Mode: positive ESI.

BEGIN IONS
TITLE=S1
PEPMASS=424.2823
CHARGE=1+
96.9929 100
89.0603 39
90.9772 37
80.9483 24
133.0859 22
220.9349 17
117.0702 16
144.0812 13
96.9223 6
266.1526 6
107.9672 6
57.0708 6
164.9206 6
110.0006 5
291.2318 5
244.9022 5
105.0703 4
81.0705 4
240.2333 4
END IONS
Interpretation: Fragments with one fitting formula: 144.0812 C10H10N+, 117.0702 C9H9+, 89.0603 C4H9O2+, 57.0708 C4H9+. Retention 5.2 min.

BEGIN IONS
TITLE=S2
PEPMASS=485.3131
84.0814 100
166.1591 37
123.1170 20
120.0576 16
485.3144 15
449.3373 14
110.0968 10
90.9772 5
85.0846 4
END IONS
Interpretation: Mass differences fit HCl to 449.3373. Fragments with one fitting formula: 166.1591 C11H20N+, 110.0968 C7H12N+, 84.0814 C5H10N+. Retention 4.6 min.

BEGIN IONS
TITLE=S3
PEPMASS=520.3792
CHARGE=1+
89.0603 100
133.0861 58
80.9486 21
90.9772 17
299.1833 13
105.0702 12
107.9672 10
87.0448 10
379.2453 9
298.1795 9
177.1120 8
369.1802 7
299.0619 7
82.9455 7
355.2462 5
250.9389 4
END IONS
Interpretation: Fragments with one fitting formula: 105.0702 C8H9+, 89.0603 C4H9O2+, 87.0448 C4H7O2+. Retention 5.0 min.

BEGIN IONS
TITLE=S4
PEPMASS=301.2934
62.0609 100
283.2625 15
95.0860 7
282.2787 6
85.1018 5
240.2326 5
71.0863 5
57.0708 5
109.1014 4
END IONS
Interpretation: Likely Palmitoylethanolamide, CCCCCCCCCCCCCCCC(=O)NCCO or a close isomer (C18H37NO2, [M+H]+). What was isolated is the M+1 isotope of that ion. Estimated probability 0.74. Retention 4.7 min.

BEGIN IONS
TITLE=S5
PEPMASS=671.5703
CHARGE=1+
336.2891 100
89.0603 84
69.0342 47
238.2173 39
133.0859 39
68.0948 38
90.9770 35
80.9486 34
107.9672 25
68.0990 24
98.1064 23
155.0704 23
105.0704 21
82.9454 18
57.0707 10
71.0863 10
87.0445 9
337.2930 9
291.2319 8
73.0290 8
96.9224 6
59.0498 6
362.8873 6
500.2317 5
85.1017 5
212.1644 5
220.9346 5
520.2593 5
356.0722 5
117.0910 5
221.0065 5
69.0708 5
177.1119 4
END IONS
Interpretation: Possibly a dimer of the ion at 336.2891. Fragments with one fitting formula: 105.0704 C8H9+, 89.0603 C4H9O2+, 87.0445 C4H7O2+, 85.1017 C6H13+, 73.0290 C3H5O2+, 71.0863 C5H11+, 69.0342 C4H5O+, 59.0498 C3H7O+, 57.0707 C4H9+. Retention 4.5 min.

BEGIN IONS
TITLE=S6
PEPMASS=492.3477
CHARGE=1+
269.1539 100 C18H21O2+
325.2163 76 C22H29O2+
213.0912 27 C14H13O2+
175.1120 25 C12H15O+
163.1118 24 C11H15O+
326.2196 14
270.1569 13
90.9773 11
89.0603 10
80.9485 10
250.9391 8
133.0860 6
232.9282 5
107.9672 4
END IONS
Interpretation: C32H46NO3+; most likely C32H42O3 as [M+NH4]+. No structure assigned. Estimated probability 0.83. Retention 5.0 min.
Candidates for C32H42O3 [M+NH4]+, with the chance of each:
- 1-[1,1-bis(4-butoxyphenyl)ethyl]-4-butoxybenzene, CCCCOc1ccc(C(C)(c2ccc(OCCCC)cc2)c2ccc(OCCCC)cc2)cc1: 0.07
- CC(C)(C)c1ccc(O)c(Cc2cc(C(C)(C)C)cc(Cc3cc(C(C)(C)C)ccc3O)c2O)c1: 0.05
- not listed: 0.88

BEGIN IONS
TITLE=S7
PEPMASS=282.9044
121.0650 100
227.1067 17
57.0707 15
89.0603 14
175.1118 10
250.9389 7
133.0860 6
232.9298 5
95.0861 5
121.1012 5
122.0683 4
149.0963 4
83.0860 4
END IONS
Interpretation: Fragments with one fitting formula: 57.0707 C4H9+. Retention 4.6 min.

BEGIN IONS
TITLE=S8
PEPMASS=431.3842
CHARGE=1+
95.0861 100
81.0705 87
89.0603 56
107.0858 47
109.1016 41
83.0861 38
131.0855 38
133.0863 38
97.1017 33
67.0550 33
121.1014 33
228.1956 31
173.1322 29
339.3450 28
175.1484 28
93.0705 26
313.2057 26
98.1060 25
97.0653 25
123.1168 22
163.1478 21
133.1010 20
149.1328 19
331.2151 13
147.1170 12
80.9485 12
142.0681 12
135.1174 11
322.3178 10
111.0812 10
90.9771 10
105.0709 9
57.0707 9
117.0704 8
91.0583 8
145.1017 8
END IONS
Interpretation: Fragments with one fitting formula: 149.1328 C11H17+, 147.1170 C11H15+, 145.1017 C11H13+, 135.1174 C10H15+, 133.1010 C10H13+, 133.0863 C6H13O3+, 131.0855 C10H11+, 121.1014 C9H13+, 117.0704 C9H9+, 111.0812 C7H11O+, 109.1016 C8H13+, 107.0858 C8H11+, 105.0709 C8H9+, 97.1017 C7H13+, 97.0653 C6H9O+, 95.0861 C7H11+, 93.0705 C7H9+, 89.0603 C4H9O2+, 83.0861 C6H11+, 81.0705 C6H9+, 67.0550 C5H7+, 57.0707 C4H9+. Retention 5.2 min.

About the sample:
Sample origin: Mus musculus
Mass spectrometer: Q Exactive Plus
Study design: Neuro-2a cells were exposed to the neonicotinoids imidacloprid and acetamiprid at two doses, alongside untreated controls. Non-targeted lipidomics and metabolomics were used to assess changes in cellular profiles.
Sample metadata: material: cells; strain: Neuro-2a; treatment: imidacloprid
Project: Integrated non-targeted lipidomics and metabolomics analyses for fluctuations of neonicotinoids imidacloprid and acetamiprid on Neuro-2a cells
